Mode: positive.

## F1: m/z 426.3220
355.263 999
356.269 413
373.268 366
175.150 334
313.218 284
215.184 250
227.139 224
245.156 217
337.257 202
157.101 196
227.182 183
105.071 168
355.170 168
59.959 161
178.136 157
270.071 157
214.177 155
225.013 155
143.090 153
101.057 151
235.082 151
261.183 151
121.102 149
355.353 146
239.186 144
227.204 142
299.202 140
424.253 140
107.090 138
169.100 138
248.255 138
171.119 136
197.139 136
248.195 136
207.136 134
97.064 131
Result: [M+NH4]+ of C24H40O5; a weak lead is cholic acid, CC(CCC(=O)O)C1CCC2C3C(O)CC4CC(O)CCC4(C)C3CC(O)C12C or something close to it. Much of the strong signal is not assigned to this ion. Retention 5.5 min.

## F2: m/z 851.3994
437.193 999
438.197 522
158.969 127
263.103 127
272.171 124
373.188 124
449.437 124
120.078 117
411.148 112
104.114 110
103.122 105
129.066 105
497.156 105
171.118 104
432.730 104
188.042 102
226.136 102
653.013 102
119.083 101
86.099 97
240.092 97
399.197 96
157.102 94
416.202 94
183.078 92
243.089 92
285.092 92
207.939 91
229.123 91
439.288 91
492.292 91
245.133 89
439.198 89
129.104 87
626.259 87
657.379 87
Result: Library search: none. No confident formula. By mass alone: 171.118 C13H15+, 103.122 C5H15N2+. Retention 5.9 min.

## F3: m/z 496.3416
184.075 999
129.102 199
313.272 135 C19H37O3+
86.098 120
437.197 115
314.332 114
118.091 107
166.062 105 C5H13NO3P+
188.069 105 C4H15NO5P+
393.163 105
285.301 104
104.103 100
78.044 99
121.115 97
253.266 94
311.259 94 C19H35O3+
107.086 92 C8H11+
110.070 92
222.115 92
257.982 92
437.262 92
456.303 92
65.001 91
119.089 87
242.259 87
474.207 87
494.584 87
164.921 86
478.319 86
284.119 84
361.091 84
440.314 84 C21H47NO6P+
181.053 82
182.168 82
183.843 81
126.067 79
Result: Tentative composition C24H51NO7P+. Likely class: Glycerophospholipids. Retention 6.1 min.

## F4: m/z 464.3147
292.301 999 C20H38N+
310.312 430 C20H40NO+
293.306 225
98.985 210
142.027 176 C2H9NO4P+
312.318 132
311.319 117
155.017 113
294.209 113
385.319 106
210.114 97
390.286 92
187.107 89
122.070 86
153.131 86
122.108 84
289.722 84
294.322 77
117.015 76
197.041 76
219.209 76 C16H27+
402.663 76
111.120 75
80.976 72
79.056 69
198.052 69 C5H13NO5P+
273.186 69
298.236 69 C17H32NO3+
121.095 68
251.248 68
98.094 67
260.206 67
105.071 65
110.104 65
337.236 64
357.169 64
Result: A weak lead: LPE O-18:2, C23H46NO6P, [M+H]+. Retention 7.0 min.

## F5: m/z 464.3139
292.301 999 C20H38N+
293.301 320
310.312 184 C20H40NO+
464.308 158 C23H47NO6P+ (precursor)
155.009 113
135.078 100
390.278 85 C20H41NO4P+
312.273 82
206.097 68
311.314 66
95.085 65 C7H11+
367.373 60
184.029 59
108.042 55
448.274 54
136.046 53
162.019 53
393.367 51
151.145 50
116.071 49 C5H10NO2+
197.100 49
296.146 49
66.902 47
194.951 47
377.361 47
452.890 46
148.837 46
191.093 45
234.041 44
110.096 43 C7H12N+
391.276 43
402.204 42
406.193 42
386.303 42
207.120 41
419.240 41
Result: A weak lead: LPE O-18:2, C23H46NO6P, [M+H]+. Retention 7.2 min.

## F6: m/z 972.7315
630.620 999 C42H80NO2+
264.265 593
631.620 387
955.734 291 C54H101NO12+•
613.601 250
184.072 241
548.295 228
632.624 219
390.389 165
106.049 161 C3H8NO3+
954.756 159
546.349 154 C24H52NO12+
612.606 148 C42H78NO+
650.647 148 C42H84NO3+
482.423 141 C29H56NO4+
282.280 137 C18H36NO+
482.344 130
770.545 128 C42H76NO11+
954.701 126 C54H98O13+•
264.313 124
598.190 122
400.333 119 C27H44O2+•
521.532 119
526.300 119
630.698 117
780.664 117 C51H88O5+•
600.614 115
684.382 113
367.312 111
464.247 111 C21H38NO10+
584.184 111
546.394 109
554.354 109 C26H52NO11+
843.208 109
956.708 109 C53H98NO13+
283.273 106
Result: Likely formula C54H101NO13 ([M+H]+, ion C54H102NO13+). Likely class: Sphingolipids. Retention 7.3 min.

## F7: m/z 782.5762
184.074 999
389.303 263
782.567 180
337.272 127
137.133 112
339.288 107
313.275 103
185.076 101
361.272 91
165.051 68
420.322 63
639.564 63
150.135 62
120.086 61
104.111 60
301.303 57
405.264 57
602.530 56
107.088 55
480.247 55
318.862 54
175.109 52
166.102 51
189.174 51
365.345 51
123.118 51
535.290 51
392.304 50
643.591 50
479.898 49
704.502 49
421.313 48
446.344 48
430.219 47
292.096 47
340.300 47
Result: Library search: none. No confident formula. By mass alone: 137.133 C10H17+, 123.118 C9H15+. Retention 7.7 min.

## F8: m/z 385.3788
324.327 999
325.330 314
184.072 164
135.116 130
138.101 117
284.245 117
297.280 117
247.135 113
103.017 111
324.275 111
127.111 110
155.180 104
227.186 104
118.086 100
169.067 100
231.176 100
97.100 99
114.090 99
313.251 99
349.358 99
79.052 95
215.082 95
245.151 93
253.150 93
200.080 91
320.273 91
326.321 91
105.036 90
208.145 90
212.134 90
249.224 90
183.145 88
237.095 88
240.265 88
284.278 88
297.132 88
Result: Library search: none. No confident formula. By mass alone: 155.180 C11H23+, 135.116 C10H15+, 118.086 C5H12NO2+, 97.100 C7H13+. Retention 7.9 min.

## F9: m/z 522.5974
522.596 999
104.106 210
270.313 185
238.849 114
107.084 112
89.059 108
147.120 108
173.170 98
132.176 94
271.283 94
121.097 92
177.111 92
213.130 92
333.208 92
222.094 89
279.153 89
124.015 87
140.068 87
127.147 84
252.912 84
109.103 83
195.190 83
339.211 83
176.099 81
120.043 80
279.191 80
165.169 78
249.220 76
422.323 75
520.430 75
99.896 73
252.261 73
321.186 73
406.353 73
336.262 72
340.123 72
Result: Tentative composition C36H76N+. Retention 8.1 min.

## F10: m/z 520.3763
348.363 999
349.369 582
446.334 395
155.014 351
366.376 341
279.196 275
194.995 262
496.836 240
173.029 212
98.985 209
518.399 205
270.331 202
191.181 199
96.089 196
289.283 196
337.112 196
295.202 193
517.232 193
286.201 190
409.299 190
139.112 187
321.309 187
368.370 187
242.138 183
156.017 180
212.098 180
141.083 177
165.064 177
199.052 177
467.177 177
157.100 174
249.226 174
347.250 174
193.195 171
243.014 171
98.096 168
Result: Tentative composition C27H55NO6P+. This scan alone may not settle the call. Retention 8.4 min.

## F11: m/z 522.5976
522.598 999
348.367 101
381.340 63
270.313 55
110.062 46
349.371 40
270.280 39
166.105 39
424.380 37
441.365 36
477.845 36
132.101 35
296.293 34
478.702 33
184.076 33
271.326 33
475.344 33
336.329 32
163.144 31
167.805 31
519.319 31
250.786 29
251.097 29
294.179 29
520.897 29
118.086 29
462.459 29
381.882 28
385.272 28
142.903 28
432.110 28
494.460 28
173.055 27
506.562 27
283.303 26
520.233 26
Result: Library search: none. No confident formula. By mass alone: 173.055 C6H9N2O4+, 118.086 C5H12NO2+. Retention 8.7 min.

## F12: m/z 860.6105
518.492 999 C34H64NO2+
262.255 640
519.499 265
500.481 221 C34H62NO+
263.255 196
842.596 133 C46H84NO12+
280.263 101 C18H34NO+
184.073 96
520.496 81
488.481 70 C33H62NO+
250.252 69 C17H32N+
603.535 66 C39H71O4+
843.597 66
375.168 58
522.588 54
680.545 54 C40H74NO7+
857.584 54
87.048 53
169.077 53
844.611 51
269.226 49 C20H29+
148.869 49
119.995 47
126.056 47 C6H8NO2+
307.979 46
361.288 46 C27H37+
383.317 46 C23H43O4+
504.513 46 C34H66NO+
613.309 46
411.410 45
482.520 43
342.180 43
799.558 43 C44H79O12+
387.291 42 C25H39O3+
676.620 42 C43H82NO4+
824.520 41
Result: A weak lead: Hex2Cer 34:2;O2, C46H85NO13, [M+H]+. Retention 9.8 min.

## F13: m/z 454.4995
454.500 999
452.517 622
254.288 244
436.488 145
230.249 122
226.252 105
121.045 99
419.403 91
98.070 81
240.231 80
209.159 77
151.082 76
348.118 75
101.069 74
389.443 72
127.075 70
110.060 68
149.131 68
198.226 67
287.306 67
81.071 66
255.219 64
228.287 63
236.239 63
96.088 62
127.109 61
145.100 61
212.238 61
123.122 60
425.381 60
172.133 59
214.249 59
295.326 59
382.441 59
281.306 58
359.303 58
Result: Tentative composition C30H64NO+. This scan alone may not settle the call. Retention 10.5 min.

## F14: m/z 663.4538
495.267 999 C30H40O4P+
607.391 802 C38H56O4P+
496.270 791
552.332 720 C34H49O4P+•
551.328 670 C34H48O4P+
608.393 539
439.198 322
663.455 282 C42H64O4P+ (precursor)
553.339 199
291.224 194
184.075 188
383.134 185
497.269 176
358.302 136
551.400 136
609.418 130
645.603 121
169.103 118
389.302 118
599.592 118
223.118 116
550.547 114
495.354 107
661.433 107
495.451 103
496.071 103
539.083 103
588.112 103
147.121 101
197.189 101 C13H25O+
608.498 100
493.316 96
661.550 96
247.208 89
265.177 87
436.900 85
Result: [M+H]+ of C42H63O4P; probably Tris(2,4-di-tert-butylphenyl)phosphate, CC(C)(C)c1ccc(OP(=O)(Oc2ccc(C(C)(C)C)cc2C(C)(C)C)Oc2ccc(C(C)(C)C)cc2C(C)(C)C)c(C(C)(C)C)c1 or a near isomer. Retention 10.6 min.
Chance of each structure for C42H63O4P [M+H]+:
- 0.50 Tris(2,4-di-tert-butylphenyl)phosphate, CC(C)(C)c1ccc(OP(=O)(Oc2ccc(C(C)(C)C)cc2C(C)(C)C)Oc2ccc(C(C)(C)C)cc2C(C)(C)C)c(C(C)(C)C)c1
- 0.05 tris(2,5-ditert-butylphenyl) phosphate, CC(C)(C)c1ccc(C(C)(C)C)c(OP(=O)(Oc2cc(C(C)(C)C)ccc2C(C)(C)C)Oc2cc(C(C)(C)C)ccc2C(C)(C)C)c1
- 0.05 tris(2,6-ditert-butylphenyl) phosphate, CC(C)(C)c1cccc(C(C)(C)C)c1OP(=O)(Oc1c(C(C)(C)C)cccc1C(C)(C)C)Oc1c(C(C)(C)C)cccc1C(C)(C)C
- 0.04 tris(3,4-ditert-butylphenyl) phosphate, CC(C)(C)c1ccc(OP(=O)(Oc2ccc(C(C)(C)C)c(C(C)(C)C)c2)Oc2ccc(C(C)(C)C)c(C(C)(C)C)c2)cc1C(C)(C)C
- 0.03 tris(2,3-ditert-butylphenyl) phosphate, CC(C)(C)c1cccc(OP(=O)(Oc2cccc(C(C)(C)C)c2C(C)(C)C)Oc2cccc(C(C)(C)C)c2C(C)(C)C)c1C(C)(C)C
- 0.33 something else

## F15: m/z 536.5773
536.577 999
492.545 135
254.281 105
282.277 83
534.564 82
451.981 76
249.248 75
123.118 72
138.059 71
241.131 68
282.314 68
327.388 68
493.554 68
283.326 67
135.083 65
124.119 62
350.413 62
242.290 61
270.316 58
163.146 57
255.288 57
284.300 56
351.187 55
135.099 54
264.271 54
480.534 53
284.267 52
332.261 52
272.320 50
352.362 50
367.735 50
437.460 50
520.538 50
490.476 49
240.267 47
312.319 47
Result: Tentative composition C36H74NO+. Retention 10.7 min.

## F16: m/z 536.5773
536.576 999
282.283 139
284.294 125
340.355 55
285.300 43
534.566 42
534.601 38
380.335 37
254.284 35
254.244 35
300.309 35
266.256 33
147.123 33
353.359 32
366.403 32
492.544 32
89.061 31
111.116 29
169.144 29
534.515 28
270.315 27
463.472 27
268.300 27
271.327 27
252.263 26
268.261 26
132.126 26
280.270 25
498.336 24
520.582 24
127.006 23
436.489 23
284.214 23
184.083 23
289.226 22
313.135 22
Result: Tentative composition C36H74NO+. This scan alone may not settle the call. Retention 10.9 min.

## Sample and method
Organism listed for the study: Pseudomonas aeruginosa group
Acquired on: maXis
Study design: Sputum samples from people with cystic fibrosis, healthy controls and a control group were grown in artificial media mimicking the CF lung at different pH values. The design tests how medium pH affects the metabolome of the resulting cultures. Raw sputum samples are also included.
Material: sputum (uncultured)
Health: cystic fibrosis
Title: WinCF pH Experiments
Keywords: cystic fibrosis
Repository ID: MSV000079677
